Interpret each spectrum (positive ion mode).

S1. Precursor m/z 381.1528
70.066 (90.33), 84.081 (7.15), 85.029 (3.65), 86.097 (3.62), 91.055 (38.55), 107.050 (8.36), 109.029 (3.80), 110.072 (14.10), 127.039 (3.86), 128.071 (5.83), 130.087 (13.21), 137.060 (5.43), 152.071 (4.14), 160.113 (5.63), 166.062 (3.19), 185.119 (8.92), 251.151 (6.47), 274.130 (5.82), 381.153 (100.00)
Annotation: By mass alone: 130.087 C6H12NO2+, 110.072 C5H8N3+, 107.050 C7H7O+, 91.055 C7H7+, 84.081 C5H10N+. Often a marker: 110.072 (histidine immonium), 91.055 (benzyl or tropylium); isomers are possible. RT 7.2 min.

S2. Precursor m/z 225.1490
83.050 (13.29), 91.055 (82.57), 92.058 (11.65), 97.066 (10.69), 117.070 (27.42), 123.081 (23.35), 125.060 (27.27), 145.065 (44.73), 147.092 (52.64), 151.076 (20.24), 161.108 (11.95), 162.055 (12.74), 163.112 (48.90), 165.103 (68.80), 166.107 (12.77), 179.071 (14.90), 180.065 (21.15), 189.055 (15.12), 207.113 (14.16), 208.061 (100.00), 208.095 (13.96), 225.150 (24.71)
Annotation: Fragments: 163.112 C11H15O+, 145.065 C10H9O+, 91.055 C7H7+. Tentative composition C13H21O3+. RT 7.2 min.

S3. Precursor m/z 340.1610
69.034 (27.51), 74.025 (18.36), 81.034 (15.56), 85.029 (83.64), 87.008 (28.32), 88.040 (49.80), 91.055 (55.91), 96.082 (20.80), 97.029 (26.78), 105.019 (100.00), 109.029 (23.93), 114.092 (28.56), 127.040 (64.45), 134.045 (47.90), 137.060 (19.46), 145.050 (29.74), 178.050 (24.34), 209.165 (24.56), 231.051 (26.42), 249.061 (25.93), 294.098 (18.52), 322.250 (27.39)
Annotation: By mass alone: 127.040 C6H7O3+, 105.019 C3H5O4+, 91.055 C7H7+, 88.040 C3H6NO2+, 85.029 C4H5O2+. Often a marker: 91.055 (benzyl or tropylium); isomers are possible. RT 7.2 min.

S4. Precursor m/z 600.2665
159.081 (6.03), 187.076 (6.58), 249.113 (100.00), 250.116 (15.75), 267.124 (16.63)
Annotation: Main product ions: 267.124 C14H19O5+, 249.113 C14H17O4+, 187.076 C12H11O2+. [M+NH4]+ of C28H38O13; probably Lyoniresinol 9'-glucoside, COc1cc(C2c3c(cc(OC)c(O)c3OC)CC(CO)C2COC2OC(CO)C(O)C(O)C2O)cc(OC)c1O or a near isomer. Likely class: Lignan glycosides. RT 7.0 min.
Ranked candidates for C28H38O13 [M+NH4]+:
0.23 Lyoniresinol 9'-glucoside, COc1cc(C2c3c(cc(OC)c(O)c3OC)CC(CO)C2COC2OC(CO)C(O)C(O)C2O)cc(OC)c1O
0.04 5,5'-Dimethoxylariciresinol 4-O-glucoside, COc1cc(CC2COC(c3cc(OC)c(OC4OC(CO)C(O)C(O)C4O)c(OC)c3)C2CO)cc(OC)c1O
0.73 something else

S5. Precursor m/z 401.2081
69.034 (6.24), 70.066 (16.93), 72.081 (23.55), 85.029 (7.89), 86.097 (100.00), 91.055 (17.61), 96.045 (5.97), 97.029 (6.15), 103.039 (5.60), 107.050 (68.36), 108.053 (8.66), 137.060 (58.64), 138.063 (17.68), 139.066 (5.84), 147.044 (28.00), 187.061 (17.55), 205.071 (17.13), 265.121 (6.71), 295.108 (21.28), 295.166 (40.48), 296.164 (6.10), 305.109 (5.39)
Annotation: Peaks explained: 137.060 C8H9O2+, 107.050 C7H7O+, 86.097 C5H12N+. Ion C22H29N2O5+, likely [M+H]+ of C22H28N2O5; structure open. Likely class: Carboxylic acids and derivatives. RT 7.3 min.

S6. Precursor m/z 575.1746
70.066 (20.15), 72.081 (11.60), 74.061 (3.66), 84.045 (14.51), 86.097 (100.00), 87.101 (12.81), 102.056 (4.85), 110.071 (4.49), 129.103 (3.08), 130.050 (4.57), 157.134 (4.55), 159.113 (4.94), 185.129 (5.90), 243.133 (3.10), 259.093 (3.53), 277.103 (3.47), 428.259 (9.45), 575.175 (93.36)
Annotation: By mass alone: 86.097 C5H12N+, 84.045 C4H6NO+, 72.081 C4H10N+. Often a marker: 86.097 (leucine or isoleucine immonium); isomers are possible. RT 7.2 min.

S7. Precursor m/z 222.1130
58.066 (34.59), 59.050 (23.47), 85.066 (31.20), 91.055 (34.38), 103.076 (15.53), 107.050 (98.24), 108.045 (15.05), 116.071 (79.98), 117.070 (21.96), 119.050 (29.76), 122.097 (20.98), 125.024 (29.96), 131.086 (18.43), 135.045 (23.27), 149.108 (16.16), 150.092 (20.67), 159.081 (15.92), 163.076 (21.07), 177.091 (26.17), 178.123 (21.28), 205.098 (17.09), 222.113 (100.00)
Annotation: Neutral losses: CO2 to 178.123, CH3NO to 177.091. Fragment formulas: 125.024 C6H5O3+, 116.071 C5H10NO2+, 107.050 C7H7O+, 91.055 C7H7+, 85.066 C5H9O+, 58.066 C3H8N+. Ion C12H16NO3+, likely [M+H]+ of C12H15NO3; structure open. RT 7.1 min.

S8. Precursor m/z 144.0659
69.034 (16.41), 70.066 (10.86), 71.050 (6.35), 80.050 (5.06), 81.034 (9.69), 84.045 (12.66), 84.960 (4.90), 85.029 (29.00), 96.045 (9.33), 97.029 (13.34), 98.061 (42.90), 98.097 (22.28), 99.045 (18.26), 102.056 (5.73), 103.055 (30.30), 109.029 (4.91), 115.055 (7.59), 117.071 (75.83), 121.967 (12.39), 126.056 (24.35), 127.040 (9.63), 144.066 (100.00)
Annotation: Neutral losses: H2O to 126.056, CH3NO to 99.045, CH2O2 to 98.061, C2H5NO2 to 69.034. Composition C6H10NO3+; not identified further. RT 7.4 min.

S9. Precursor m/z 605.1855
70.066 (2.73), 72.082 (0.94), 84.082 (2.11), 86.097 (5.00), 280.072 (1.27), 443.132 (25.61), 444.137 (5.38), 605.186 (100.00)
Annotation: By mass alone: 86.097 C5H12N+, 84.082 C5H10N+. Often a marker: 86.097 (leucine or isoleucine immonium); isomers are possible. RT 7.4 min.

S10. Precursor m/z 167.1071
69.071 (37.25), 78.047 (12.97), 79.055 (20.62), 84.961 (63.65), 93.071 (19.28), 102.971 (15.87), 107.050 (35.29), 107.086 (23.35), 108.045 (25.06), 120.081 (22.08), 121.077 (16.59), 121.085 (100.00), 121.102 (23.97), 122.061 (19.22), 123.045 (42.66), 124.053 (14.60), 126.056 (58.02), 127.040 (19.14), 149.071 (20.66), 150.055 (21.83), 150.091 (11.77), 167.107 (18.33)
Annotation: Neutral losses: CH2O2 to 121.102, C2H4O2 to 107.086. By mass alone: 123.045 C7H7O2+, 121.102 C9H13+, 108.045 C6H6NO+, 107.086 C8H11+, 107.050 C7H7O+. RT 7.4 min.

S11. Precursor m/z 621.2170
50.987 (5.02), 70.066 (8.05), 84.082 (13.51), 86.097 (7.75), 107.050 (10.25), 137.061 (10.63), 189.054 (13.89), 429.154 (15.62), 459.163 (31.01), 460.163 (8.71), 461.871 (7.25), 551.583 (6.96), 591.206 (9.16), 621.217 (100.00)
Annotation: By mass alone: 137.061 C8H9O2+, 107.050 C7H7O+, 86.097 C5H12N+, 84.082 C5H10N+, 70.066 C4H8N+. Often a marker: 86.097 (leucine or isoleucine immonium), 84.082 (lysine or pipecolate immonium), 70.066 (proline immonium); isomers are possible. RT 7.4 min.

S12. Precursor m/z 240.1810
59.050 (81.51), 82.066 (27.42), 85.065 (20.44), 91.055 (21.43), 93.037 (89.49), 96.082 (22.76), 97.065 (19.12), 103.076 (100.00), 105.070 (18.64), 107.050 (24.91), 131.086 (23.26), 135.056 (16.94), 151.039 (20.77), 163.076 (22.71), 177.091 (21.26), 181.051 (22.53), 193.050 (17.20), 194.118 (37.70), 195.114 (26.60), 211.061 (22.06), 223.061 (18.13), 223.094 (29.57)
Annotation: Assigned ions: 103.076 C5H11O2+, 59.050 C3H7O+. Tentative composition C10H26NO5+. RT 7.1 min.

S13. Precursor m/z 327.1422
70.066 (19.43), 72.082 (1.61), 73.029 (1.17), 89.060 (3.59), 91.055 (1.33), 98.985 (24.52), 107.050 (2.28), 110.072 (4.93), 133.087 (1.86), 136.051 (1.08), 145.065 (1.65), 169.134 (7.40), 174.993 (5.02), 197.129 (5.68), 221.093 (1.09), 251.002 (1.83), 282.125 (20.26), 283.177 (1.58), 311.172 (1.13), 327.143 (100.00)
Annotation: By mass alone: 169.134 C9H17N2O+, 110.072 C5H8N3+, 107.050 C7H7O+, 89.060 C4H9O2+, 70.066 C4H8N+. Often a marker: 110.072 (histidine immonium), 70.066 (proline immonium); isomers are possible. RT 7.3 min.

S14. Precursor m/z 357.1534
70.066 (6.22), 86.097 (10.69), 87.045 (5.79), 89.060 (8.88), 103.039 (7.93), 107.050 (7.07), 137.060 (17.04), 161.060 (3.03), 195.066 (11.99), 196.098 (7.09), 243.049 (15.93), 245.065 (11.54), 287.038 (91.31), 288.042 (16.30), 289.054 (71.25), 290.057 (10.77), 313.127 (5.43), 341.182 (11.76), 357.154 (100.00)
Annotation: By mass alone: 107.050 C7H7O+, 103.039 C4H7O3+, 89.060 C4H9O2+, 86.097 C5H12N+, 70.066 C4H8N+. RT 6.9 min.

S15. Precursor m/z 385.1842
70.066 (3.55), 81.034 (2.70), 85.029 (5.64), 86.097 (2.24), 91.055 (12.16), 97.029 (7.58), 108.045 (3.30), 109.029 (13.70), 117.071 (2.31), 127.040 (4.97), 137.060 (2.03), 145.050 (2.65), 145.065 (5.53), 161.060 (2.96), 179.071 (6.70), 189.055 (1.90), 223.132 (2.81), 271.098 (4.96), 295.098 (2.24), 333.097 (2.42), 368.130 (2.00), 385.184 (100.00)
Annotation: Neutral losses: C6H10O5 to 223.132. By mass alone: 145.065 C10H9O+, 109.029 C6H5O2+, 97.029 C5H5O2+, 91.055 C7H7+, 85.029 C4H5O2+. Often a marker: 91.055 (benzyl or tropylium); isomers are possible. RT 7.5 min.

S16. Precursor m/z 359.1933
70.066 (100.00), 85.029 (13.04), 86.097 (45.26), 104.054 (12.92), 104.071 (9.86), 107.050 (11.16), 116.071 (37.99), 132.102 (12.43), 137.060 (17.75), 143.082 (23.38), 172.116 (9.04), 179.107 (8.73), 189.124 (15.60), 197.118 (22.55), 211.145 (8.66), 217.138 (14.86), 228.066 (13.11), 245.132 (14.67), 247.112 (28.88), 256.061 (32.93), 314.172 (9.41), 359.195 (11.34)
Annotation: Tentative composition C15H27N4O6+. This spectrum alone may not be enough to confirm it. RT 7.3 min.

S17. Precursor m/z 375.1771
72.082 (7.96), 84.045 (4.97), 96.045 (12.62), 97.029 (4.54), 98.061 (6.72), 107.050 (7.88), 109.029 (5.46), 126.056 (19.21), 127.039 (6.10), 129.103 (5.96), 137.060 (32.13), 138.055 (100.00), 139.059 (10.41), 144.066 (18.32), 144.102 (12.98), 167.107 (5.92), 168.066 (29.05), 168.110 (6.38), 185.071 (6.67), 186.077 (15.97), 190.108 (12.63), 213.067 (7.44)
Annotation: Ion C16H27N2O8+, likely [M+H-H2O]+ of C16H28N2O9; structure open. This scan alone may not settle the call. RT 7.3 min.
Ranked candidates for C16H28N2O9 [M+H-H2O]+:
0.13 CC(=O)NC1C(O)OC(CO)C(O)C1OC(C)C(=O)NC(C(=O)O)C(C)C (in silico)
0.87 something else

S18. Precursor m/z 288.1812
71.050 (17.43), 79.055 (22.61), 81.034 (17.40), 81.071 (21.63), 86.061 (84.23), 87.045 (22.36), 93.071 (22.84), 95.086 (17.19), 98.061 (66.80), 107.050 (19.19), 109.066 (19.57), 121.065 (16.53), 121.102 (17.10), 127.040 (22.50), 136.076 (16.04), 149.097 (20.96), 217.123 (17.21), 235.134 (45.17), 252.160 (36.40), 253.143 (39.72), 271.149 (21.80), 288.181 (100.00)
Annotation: Neutral losses: 2 H2O to 252.160. Tentative composition C14H26NO5+. Another ion of the same compound would help confirm this. RT 7.4 min.

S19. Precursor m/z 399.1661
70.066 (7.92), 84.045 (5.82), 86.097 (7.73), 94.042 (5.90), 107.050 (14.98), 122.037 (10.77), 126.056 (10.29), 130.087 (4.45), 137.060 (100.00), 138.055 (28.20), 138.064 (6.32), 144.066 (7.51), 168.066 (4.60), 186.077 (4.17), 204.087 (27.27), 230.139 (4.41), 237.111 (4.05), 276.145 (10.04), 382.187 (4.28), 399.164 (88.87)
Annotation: By mass alone: 144.066 C6H10NO3+, 138.055 C7H8NO2+, 126.056 C6H8NO2+, 107.050 C7H7O+, 86.097 C5H12N+. RT 7.3 min.

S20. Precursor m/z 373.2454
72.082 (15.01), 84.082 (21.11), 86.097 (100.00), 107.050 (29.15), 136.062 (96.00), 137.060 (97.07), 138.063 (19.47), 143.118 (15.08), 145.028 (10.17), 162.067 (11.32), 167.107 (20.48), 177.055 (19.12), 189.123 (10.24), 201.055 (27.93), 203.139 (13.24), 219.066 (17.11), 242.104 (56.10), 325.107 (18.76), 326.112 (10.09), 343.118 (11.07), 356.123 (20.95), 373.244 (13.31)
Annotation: Tentative composition C17H33N4O5+. This spectrum alone may not be enough to confirm it. RT 7.2 min.

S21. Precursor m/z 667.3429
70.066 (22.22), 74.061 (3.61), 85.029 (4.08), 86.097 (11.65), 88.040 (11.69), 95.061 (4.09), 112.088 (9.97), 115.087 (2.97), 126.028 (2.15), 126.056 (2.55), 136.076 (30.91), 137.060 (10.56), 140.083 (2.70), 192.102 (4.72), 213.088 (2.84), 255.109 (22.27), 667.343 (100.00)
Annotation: By mass alone: 136.076 C8H10NO+, 112.088 C5H10N3+, 95.061 C5H7N2+, 88.040 C3H6NO2+, 86.097 C5H12N+. Often a marker: 136.076 (tyrosine immonium), 86.097 (leucine or isoleucine immonium); isomers are possible. RT 7.3 min.

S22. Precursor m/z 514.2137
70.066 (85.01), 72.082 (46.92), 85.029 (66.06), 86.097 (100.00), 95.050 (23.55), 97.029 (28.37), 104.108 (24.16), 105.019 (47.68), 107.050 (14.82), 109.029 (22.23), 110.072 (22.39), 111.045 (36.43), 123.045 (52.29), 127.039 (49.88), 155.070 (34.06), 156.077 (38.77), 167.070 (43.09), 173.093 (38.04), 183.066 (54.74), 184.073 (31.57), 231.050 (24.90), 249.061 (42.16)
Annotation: By mass alone: 127.039 C6H7O3+, 123.045 C7H7O2+, 86.097 C5H12N+, 85.029 C4H5O2+, 70.066 C4H8N+. Often a marker: 70.066 (proline immonium); isomers are possible. RT 7.4 min.

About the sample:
Source: Cyrtopodium glutiniferum
Acquired on: Q Exactive Plus
Preparation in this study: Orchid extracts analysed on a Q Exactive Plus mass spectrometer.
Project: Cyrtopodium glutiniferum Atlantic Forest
